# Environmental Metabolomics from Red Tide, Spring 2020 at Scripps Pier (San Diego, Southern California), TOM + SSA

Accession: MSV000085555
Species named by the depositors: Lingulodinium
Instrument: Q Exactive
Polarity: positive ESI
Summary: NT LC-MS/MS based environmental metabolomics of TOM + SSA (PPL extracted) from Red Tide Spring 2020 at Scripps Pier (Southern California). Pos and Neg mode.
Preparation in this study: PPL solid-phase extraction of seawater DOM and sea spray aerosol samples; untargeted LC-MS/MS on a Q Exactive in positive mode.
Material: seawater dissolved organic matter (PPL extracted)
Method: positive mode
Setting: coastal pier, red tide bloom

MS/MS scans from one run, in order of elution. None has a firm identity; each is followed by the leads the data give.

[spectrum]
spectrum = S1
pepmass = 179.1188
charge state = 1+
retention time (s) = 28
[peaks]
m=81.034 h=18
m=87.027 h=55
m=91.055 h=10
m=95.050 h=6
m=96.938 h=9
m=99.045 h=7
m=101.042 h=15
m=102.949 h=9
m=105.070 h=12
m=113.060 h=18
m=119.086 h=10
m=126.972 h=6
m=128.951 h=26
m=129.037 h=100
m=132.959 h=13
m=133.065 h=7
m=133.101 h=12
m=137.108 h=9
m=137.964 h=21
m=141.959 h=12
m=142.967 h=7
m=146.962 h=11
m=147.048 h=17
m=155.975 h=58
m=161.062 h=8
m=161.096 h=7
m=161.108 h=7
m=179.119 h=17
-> Small ions: 161.108 C10H13N2+, 137.108 C8H13N2+, 133.101 C10H13+, 133.065 C9H9O+, 119.086 C9H11+, 105.070 C8H9+, 95.050 C6H7O+, 91.055 C7H7+.

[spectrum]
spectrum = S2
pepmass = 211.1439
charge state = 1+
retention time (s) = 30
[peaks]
m=80.949 h=5
m=81.070 h=2 "C6H9+"
m=84.081 h=2
m=86.097 h=49 "C5H12N+"
m=95.050 h=2 "C6H7O+"
m=95.086 h=3 "C7H11+"
m=98.061 h=14 "C5H8NO+"
m=105.071 h=3 "C8H9+"
m=109.065 h=2 "C7H9O+"
m=109.102 h=3 "C8H13+"
m=114.092 h=4 "C6H12NO+ (loss of C5H7NO)"
m=119.086 h=2 "C9H11+ (loss of C2H8N2O2)"
m=123.081 h=2 "C8H11O+ (loss of C3H8N2O)"
m=133.102 h=3 "C10H13+ (loss of CH6N2O2)"
m=137.060 h=2 "C8H9O2+ (loss of C3H10N2)"
m=138.128 h=6 "C9H16N+ (loss of C2H3NO2)"
m=147.117 h=2
m=151.075 h=3 "C9H11O2+ (loss of C2H8N2)"
m=151.087 h=5 "C8H11N2O+ (loss of C3H8O)"
m=151.112 h=2 "C10H15O+ (loss of CH4N2O)"
m=154.074 h=2
m=155.154 h=5 "C9H19N2+ (loss of C2O2)"
m=165.091 h=2 "C10H13O2+ (loss of CH6N2)"
m=165.128 h=2
m=175.112 h=2
m=183.150 h=15 "C10H19N2O+ (loss of CO)"
m=193.086 h=2
m=211.144 h=100 "precursor"
-> Tentatively Cyclo(proline-leucine), CC(C)CC1NC(=O)C2CCCN2C1=O or a related isomer (C11H18N2O2, [M+H]+). Class: Carboxylic acids and derivatives. (p = 0.59).
Possible structures for C11H18N2O2 [M+H]+ (probability): Cyclo(proline-leucine), CC(C)CC1NC(=O)C2CCCN2C1=O, p=0.36; CCCCC1NC(=O)C2CCCN2C1=O, p=0.06; something else, p=0.58

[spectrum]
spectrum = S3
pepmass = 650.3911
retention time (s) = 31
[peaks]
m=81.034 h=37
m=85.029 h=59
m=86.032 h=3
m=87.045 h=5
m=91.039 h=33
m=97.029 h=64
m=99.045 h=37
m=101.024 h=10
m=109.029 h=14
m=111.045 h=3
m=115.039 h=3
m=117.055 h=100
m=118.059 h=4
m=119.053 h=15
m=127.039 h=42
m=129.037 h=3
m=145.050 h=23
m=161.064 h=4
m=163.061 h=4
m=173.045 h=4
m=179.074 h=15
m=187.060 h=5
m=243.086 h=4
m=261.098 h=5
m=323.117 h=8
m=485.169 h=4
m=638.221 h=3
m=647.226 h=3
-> Small ions: 145.050 C6H9O4+, 127.039 C6H7O3+, 117.055 C5H9O3+, 109.029 C6H5O2+, 101.024 C4H5O3+, 99.045 C5H7O2+, 97.029 C5H5O2+, 91.039 C3H7O3+, 85.029 C4H5O2+.

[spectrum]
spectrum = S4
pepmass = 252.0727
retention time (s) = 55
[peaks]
m=84.045 h=7 "C4H6NO+"
m=84.081 h=19
m=86.097 h=23
m=102.055 h=2
m=104.107 h=10
m=110.072 h=6 "C5H8N3+"
m=113.024 h=5 "C5H5O3+"
m=120.081 h=7
m=127.039 h=3 "C6H7O3+"
m=129.102 h=15
m=130.086 h=5
m=132.102 h=2
m=136.062 h=32 "C5H6N5+"
m=143.118 h=2
m=147.113 h=4
m=148.062 h=4 "C6H6N5+"
m=156.077 h=2
m=162.077 h=56 "C7H8N5+ (loss of C2H2O4)"
m=175.119 h=6
m=175.143 h=2
m=183.113 h=2
m=188.057 h=17 "C8H6N5O+ (loss of CH2O2 + H2O)"
m=192.052 h=27 "C7H6N5O2+ (loss of C2H4O2)"
m=192.101 h=4
m=206.067 h=16 "C8H8N5O2+ (loss of CH2O2)"
m=234.062 h=17 "C9H8N5O3+ (loss of H2O)"
m=234.111 h=4
m=252.073 h=100 "precursor"
-> Tentatively 2-(9H-purin-6-ylamino)butanedioic acid, O=C(O)CC(Nc1ncnc2[nH]cnc12)C(=O)O (C9H9N5O4, [M+H]+). Class: Carboxylic acids and derivatives. (p = 0.50).
Possible structures for C9H9N5O4 [M+H]+ (probability): 2-(9H-purin-6-ylamino)butanedioic acid, O=C(O)CC(Nc1ncnc2[nH]cnc12)C(=O)O, p=0.50; O=C(O)CC(N=c1ncnc2[nH][nH]cc1-2)C(=O)O (in silico), p=0.04; something else, p=0.46

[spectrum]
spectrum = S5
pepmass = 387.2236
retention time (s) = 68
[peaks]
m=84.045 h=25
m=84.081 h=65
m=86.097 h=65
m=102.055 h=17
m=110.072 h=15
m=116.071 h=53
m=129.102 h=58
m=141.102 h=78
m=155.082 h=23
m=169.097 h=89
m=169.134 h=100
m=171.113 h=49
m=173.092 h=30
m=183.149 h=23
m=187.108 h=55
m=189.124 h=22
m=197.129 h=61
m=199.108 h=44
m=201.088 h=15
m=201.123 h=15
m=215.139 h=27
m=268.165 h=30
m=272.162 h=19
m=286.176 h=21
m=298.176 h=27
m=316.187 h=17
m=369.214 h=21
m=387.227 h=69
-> Losses from the precursor: H2O to 369.214. Tentative formulas, best first: C17H31N4O6+ (score 0.84, explains 88%). The first would be C17H30N4O6 as [M+H]+. Assuming C17H31N4O6+: fragments: 369.214 C17H29N4O5+, 316.187 C14H26N3O5+, 298.176 C14H24N3O4+, 286.176 C13H24N3O4+, 268.165 C13H22N3O3+, 215.139 C10H19N2O3+, 201.123 C9H17N2O3+, 201.088 C8H13N2O4+, 199.108 C9H15N2O3+, 197.129 C10H17N2O2+, 189.124 C8H17N2O3+, 187.108 C8H15N2O3+, 183.149 C10H19N2O+, 173.092 C7H13N2O3+, 171.113 C8H15N2O2+, 169.134 C9H17N2O+, 169.097 C8H13N2O2+, 155.082 C7H11N2O2+, 141.102 C7H13N2O+, 129.102 C6H13N2O+, 116.071 C5H10NO2+, 110.072 C5H8N3+, 102.055 C4H8NO2+, 86.097 C5H12N+, 84.081 C5H10N+, 84.045 C4H6NO+.

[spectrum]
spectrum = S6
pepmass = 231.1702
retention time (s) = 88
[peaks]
m=84.045 h=2
m=84.081 h=5 "C5H10N+"
m=86.097 h=100 "C5H12N+"
m=118.086 h=3
m=129.102 h=6 "C6H13N2O+"
m=130.086 h=2
m=147.113 h=2
m=185.165 h=4
m=231.170 h=11 "precursor"
-> Tentatively H-Ile-Val-OH, CCC(C)C(N)C(=O)NC(C(=O)O)C(C)C or a related isomer (C11H22N2O3, [M+H]+). Class: Carboxylic acids and derivatives. (p = 0.51).
Possible structures for C11H22N2O3 [M+H]+ (probability): H-Ile-Val-OH, CCC(C)C(N)C(=O)NC(C(=O)O)C(C)C, p=0.51; Leucylvaline, CC(C)CC(N)C(=O)NC(C(=O)O)C(C)C, p=0.06; something else, p=0.43

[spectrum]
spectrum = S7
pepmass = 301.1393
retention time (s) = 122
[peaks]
m=84.045 h=4 "C4H6NO+"
m=84.081 h=11 "C5H10N+"
m=86.097 h=18 "C5H12N+"
m=87.056 h=2 "C3H7N2O+"
m=87.100 h=2
m=110.072 h=3
m=116.071 h=3 "C5H10NO2+"
m=120.081 h=2 "C8H10N+"
m=129.102 h=8 "C6H13N2O+"
m=143.118 h=2 "C7H15N2O+"
m=147.113 h=2 "C6H15N2O2+"
m=152.058 h=2
m=153.066 h=2 "C7H9N2O2+"
m=154.074 h=3 "C7H10N2O2+•"
m=156.077 h=3
m=167.082 h=6 "C8H11N2O2+"
m=183.149 h=4 "C10H19N2O+"
m=184.153 h=7
m=187.108 h=4 "C8H15N2O3+"
m=188.111 h=5
m=198.062 h=2
m=207.076 h=3 "C10H11N2O3+ (loss of C3H10O3)"
m=212.148 h=4
m=213.087 h=16 "C9H13N2O4+ (loss of C4H8O2)"
m=225.087 h=3 "C10H13N2O4+ (loss of C3H8O2)"
m=242.126 h=6 "C11H18N2O4+•"
m=286.116 h=5 "C12H18N2O6+•"
m=301.140 h=100 "precursor"
-> Ion formula probably C13H21N2O6+. (p = 0.61)

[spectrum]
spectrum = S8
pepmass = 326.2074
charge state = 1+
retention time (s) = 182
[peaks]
m=84.045 h=9 "C4H6NO+"
m=84.081 h=25 "C5H10N+"
m=86.097 h=38 "C5H12N+"
m=88.040 h=2
m=98.061 h=10 "C5H8NO+"
m=102.056 h=4
m=110.072 h=13 "C5H8N3+"
m=116.071 h=21 "C5H10NO2+"
m=120.081 h=30 "C8H10N+"
m=126.055 h=8 "C6H8NO2+"
m=129.102 h=21 "C6H13N2O+"
m=130.087 h=4 "C6H12NO2+"
m=136.076 h=9 "C8H10NO+"
m=141.102 h=3
m=143.118 h=2
m=147.113 h=3
m=156.077 h=5 "C6H10N3O2+"
m=166.086 h=5 "C9H12NO2+"
m=180.088 h=10
m=183.149 h=57 "C10H19N2O+"
m=195.113 h=5 "C10H15N2O2+"
m=211.144 h=25 "C11H19N2O2+"
m=229.155 h=100 "C11H21N2O3+ (loss of C5H7NO)"
m=252.142 h=4
m=267.165 h=4
m=308.113 h=4
m=311.156 h=3
m=326.206 h=50 "precursor"
-> Tentatively Pro-Pro-Ile, CCC(C)C(NC(=O)C1CCCN1C(=O)C1CCCN1)C(=O)O or a related isomer (C16H27N3O4, [M+H]+). Class: Polypeptides. (p = 0.50).
Possible structures for C16H27N3O4 [M+H]+ (probability): Pro-Pro-Ile, CCC(C)C(NC(=O)C1CCCN1C(=O)C1CCCN1)C(=O)O, p=0.34; something else, p=0.66
